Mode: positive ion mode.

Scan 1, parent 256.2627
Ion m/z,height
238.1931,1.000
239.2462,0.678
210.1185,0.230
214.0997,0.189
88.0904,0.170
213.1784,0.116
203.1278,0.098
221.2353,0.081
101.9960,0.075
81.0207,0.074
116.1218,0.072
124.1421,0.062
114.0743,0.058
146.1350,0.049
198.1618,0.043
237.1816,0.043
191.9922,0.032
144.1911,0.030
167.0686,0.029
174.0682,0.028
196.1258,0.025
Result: Ion formula probably C16H34NO+. A better scan would help confirm this. It comes off at 83.0 min.

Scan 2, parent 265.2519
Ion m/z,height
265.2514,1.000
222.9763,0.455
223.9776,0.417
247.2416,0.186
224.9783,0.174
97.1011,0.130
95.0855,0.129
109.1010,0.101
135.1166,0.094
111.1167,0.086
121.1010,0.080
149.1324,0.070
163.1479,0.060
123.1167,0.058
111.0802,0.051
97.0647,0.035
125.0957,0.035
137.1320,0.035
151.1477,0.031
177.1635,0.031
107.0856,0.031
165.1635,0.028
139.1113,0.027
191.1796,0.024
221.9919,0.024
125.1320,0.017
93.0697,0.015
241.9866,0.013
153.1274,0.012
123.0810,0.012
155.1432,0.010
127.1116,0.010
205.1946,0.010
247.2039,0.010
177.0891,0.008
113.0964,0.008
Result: Ion formula C18H33O+; adduct and structure open. It comes off at 83.0 min.

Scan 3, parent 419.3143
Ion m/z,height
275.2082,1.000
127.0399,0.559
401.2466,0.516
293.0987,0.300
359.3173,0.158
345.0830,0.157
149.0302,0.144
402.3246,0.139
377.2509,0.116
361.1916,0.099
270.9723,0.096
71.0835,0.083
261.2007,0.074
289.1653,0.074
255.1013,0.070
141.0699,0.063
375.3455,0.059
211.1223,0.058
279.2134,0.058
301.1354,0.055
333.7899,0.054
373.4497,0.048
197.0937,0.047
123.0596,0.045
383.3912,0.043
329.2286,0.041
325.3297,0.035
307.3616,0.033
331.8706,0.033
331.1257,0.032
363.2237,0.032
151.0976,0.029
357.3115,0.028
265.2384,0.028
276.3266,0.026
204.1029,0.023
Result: Ion formula probably C26H43O4+. Much of the strong signal is not assigned to this ion. It comes off at 83.1 min.

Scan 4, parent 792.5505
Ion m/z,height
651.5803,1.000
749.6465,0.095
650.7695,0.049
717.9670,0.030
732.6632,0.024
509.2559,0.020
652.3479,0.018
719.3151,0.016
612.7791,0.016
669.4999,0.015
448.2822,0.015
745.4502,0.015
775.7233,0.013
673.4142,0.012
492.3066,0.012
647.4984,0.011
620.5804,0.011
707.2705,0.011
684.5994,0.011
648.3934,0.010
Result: Ion formula probably C45H79NO8P+. It comes off at 83.1 min.

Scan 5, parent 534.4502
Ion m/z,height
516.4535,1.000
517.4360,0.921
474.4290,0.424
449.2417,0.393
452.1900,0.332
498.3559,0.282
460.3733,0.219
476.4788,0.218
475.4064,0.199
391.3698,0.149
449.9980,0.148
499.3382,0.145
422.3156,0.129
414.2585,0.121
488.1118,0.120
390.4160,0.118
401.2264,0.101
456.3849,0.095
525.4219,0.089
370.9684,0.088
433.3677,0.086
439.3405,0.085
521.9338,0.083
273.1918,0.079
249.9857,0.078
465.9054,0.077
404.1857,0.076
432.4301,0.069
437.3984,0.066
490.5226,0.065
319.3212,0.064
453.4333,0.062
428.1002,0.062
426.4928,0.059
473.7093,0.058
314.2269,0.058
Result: Ion formula probably C33H60NO4+. It comes off at 83.2 min.

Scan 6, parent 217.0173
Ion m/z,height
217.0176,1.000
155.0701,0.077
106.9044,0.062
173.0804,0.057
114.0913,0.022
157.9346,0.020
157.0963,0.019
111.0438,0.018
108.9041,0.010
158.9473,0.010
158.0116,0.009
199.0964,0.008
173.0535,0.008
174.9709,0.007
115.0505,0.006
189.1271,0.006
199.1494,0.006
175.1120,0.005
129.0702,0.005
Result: Fragments with one fitting formula: 111.0438 C6H7O2+. No formula scored well. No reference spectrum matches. It comes off at 83.2 min.

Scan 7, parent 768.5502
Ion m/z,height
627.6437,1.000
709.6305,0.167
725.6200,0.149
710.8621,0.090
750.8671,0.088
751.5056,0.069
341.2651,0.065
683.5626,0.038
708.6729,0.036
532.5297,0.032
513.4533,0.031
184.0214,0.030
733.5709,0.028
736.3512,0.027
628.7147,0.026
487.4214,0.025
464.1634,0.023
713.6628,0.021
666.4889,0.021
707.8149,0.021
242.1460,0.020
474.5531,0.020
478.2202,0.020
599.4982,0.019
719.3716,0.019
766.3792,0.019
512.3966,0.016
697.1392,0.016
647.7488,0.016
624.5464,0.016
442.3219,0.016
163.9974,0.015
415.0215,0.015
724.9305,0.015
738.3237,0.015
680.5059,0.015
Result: Ion formula probably C43H79NO8P+. A better scan would help confirm this. Much of the strong signal is not assigned to this ion. It comes off at 83.2 min.

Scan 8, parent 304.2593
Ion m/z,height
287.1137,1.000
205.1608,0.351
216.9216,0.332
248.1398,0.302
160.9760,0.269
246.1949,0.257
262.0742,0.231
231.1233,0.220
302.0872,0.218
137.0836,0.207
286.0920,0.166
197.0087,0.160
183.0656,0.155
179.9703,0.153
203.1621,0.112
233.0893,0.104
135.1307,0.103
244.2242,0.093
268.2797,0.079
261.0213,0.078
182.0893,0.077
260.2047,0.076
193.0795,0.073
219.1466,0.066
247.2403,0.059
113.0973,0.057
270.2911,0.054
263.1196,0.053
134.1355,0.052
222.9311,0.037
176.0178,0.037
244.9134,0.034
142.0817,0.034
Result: Ion formula C18H35NNaO+; adduct and structure open. This ion alone may not settle the call. It comes off at 83.2 min.

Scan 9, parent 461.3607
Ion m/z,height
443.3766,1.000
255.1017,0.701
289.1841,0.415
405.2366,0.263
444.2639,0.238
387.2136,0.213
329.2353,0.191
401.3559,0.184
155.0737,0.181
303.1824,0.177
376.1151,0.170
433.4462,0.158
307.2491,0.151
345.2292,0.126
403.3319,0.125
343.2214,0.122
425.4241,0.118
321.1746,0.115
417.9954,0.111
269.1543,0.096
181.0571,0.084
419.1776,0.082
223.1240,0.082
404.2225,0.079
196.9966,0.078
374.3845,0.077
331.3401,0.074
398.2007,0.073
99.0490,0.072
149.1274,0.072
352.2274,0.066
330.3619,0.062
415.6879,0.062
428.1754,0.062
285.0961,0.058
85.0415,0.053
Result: Ion formula probably C29H49O4+. A better scan would help confirm this. It comes off at 83.3 min.

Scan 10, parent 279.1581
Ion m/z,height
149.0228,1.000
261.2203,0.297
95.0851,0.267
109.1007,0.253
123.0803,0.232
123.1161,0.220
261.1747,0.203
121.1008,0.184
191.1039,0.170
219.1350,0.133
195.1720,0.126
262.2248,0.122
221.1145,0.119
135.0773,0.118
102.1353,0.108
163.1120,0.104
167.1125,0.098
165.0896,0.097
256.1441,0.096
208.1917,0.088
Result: C16H23O4+; most likely C16H22O4 as [M+H]+. No structure assigned. It comes off at 83.3 min.
Fragment ions: 163.1120 C11H15O+ (C5H8O3 lost) | 149.0228 C8H5O3+ (C8H18O lost) | 123.1161 C9H15+ (C7H8O4 lost) | 123.0803 C8H11O+ (C8H12O3 lost) | 121.1008 C9H13+ (C7H10O4 lost) | 109.1007 C8H13+ (C8H10O4 lost) | 95.0851 C7H11+ (C9H12O4 lost)
Candidates for C16H22O4 [M+H]+, with the chance of each: 9% Dibutyl phthalate, CCCCOC(=O)c1ccccc1C(=O)OCCCC | 4% Diisobutyl phthalate, CC(C)COC(=O)c1ccccc1C(=O)OCC(C)C | 3% Octyl hydrogen phthalate, CCCCCCCCOC(=O)c1ccccc1C(=O)O | 84% none of these

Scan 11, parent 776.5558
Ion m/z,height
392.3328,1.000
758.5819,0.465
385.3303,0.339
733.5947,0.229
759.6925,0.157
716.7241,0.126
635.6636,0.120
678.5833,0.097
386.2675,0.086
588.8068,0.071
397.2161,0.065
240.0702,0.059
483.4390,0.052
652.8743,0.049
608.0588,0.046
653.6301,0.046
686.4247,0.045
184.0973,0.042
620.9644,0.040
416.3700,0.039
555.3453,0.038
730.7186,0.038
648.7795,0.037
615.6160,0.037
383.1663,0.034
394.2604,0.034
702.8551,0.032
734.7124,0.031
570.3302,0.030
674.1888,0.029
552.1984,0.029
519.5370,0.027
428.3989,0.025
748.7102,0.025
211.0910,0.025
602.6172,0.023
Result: Ion formula probably C45H79NO7P+. A better scan would help confirm this. It comes off at 83.3 min.

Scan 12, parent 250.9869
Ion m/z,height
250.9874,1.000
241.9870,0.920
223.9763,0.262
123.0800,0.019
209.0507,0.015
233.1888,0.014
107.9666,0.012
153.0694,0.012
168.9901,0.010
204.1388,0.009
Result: Reads as inorganic or metal-containing ion. It comes off at 83.4 min.

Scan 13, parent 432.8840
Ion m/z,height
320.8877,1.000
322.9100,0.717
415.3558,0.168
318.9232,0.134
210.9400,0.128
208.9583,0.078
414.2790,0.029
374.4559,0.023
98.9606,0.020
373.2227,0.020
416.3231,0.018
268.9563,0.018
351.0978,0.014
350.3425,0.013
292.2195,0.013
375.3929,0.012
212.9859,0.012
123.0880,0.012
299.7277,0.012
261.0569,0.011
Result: Reads as inorganic or metal-containing ion. A better scan would help confirm this. It comes off at 83.6 min.

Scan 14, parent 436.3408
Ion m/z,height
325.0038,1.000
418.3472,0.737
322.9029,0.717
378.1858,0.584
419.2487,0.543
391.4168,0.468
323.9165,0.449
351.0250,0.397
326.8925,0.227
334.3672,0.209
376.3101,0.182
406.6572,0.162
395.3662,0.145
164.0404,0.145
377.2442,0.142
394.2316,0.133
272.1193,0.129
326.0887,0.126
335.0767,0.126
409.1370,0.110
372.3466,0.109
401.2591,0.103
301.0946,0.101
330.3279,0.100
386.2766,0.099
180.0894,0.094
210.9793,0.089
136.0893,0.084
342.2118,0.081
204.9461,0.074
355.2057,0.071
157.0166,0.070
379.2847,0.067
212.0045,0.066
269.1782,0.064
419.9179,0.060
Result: Ion formula probably C26H46NO4+. Much of the strong signal is not assigned to this ion. It comes off at 83.6 min.

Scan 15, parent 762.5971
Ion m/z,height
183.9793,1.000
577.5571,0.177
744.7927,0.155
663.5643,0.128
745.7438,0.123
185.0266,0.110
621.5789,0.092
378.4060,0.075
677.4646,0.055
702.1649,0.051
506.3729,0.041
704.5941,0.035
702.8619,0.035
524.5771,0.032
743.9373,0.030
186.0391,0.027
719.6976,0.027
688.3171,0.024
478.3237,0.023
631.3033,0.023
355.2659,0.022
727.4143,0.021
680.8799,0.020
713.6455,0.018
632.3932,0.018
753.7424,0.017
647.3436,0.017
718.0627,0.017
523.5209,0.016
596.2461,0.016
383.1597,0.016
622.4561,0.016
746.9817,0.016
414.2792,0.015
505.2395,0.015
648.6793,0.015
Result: Probably PE 37:0, C42H84NO8P, as [M+H]+. It comes off at 83.6 min.
Fragment ions: 621.5789 C40H77O4+ (C2H8NO4P lost) | 577.5571 C41H71N+•

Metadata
Organism: Mus musculus
Mass spectrometer: LTQ Orbitrap Velos
Treatment: West Nile virus E218A mutant
Time: 4 days
Method: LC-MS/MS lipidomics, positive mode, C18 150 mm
Strain: C57BL/6J
Extract: MPLEx chloroform/methanol, lipid phase
Material: brain cortex
Title: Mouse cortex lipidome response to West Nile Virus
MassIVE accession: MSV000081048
